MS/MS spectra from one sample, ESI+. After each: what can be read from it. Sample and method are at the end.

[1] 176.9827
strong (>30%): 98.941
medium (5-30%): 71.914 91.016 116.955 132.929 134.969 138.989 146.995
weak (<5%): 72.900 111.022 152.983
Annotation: Likely inorganic or metal-containing ion. Eluted at 11 s.

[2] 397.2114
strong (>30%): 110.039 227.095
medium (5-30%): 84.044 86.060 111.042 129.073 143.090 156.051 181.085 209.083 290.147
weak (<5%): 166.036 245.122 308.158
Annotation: By mass alone: 86.060 C4H8NO+, 84.044 C4H6NO+. No confident formula. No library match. Eluted at 22 s.

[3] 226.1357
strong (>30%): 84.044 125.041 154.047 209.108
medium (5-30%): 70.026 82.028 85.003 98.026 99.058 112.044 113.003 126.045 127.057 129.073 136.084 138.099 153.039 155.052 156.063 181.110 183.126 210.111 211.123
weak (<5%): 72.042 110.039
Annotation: Best ion formula, uncertain: C14H16N3+. This scan alone may not settle the call. Some main peaks are unassigned, so the spectrum may be mixed. Eluted at 20 s.

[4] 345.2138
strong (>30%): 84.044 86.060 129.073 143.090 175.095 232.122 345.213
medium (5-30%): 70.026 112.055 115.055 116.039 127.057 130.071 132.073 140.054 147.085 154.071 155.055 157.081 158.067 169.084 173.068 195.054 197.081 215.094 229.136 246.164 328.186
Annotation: Neutral losses: NH3 to 328.186. By mass alone: 86.060 C4H8NO+, 84.044 C4H6NO+. Commonly read as 84.044 (glutamate or glutamine fragment), though other structures fit. No confident formula. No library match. Eluted at 21 s.

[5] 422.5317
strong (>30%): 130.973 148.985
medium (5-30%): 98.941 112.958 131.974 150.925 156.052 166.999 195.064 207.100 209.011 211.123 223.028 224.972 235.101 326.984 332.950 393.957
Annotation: Likely inorganic or metal-containing ion. Eluted at 9 s.

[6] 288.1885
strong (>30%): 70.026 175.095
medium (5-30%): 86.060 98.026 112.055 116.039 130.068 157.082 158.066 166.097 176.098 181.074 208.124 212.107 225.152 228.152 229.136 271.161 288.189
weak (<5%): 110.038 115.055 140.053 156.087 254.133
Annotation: Neutral losses: NH3 to 271.161. By mass alone: 86.060 C4H8NO+. No confident formula. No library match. Eluted at 17 s.

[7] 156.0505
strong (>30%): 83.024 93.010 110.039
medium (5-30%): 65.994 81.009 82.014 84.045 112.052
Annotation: By mass alone: 83.024 C3H3N2O+. No confident formula. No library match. Eluted at 13 s.

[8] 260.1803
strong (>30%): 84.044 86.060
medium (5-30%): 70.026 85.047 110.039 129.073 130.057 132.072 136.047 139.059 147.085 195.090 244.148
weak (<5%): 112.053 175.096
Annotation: By mass alone: 86.060 C4H8NO+, 84.044 C4H6NO+. Commonly read as 84.044 (glutamate or glutamine fragment), though other structures fit. Formula candidates: C12H26N3OS+, score 0.32. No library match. Eluted at 19 s.

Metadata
Sample origin: Paenibacillus
Acquired on: impact HD
Medium: BHI
Material: bacterial culture extract
Time: 48 h
Study: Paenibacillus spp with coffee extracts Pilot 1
